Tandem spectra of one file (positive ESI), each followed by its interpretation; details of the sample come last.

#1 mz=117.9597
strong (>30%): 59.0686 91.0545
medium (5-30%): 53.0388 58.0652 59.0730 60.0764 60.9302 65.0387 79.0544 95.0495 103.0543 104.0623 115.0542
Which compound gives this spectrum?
Formula: undetermined. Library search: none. Retention 608 s.

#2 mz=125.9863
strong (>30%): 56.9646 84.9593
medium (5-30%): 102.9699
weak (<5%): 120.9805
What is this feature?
Reads as calcium adduct ion (CaC3H4NO2+). Retention 610 s.

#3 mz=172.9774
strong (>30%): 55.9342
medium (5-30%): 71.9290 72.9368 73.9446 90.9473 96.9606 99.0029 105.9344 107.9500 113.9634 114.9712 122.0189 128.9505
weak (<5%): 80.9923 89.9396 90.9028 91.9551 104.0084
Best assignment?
Likely inorganic or metal-containing ion. Retention 610 s.

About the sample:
Sample origin: Piper arboreum
Method: Orbitrap ID-X, LC-MS/MS
Project: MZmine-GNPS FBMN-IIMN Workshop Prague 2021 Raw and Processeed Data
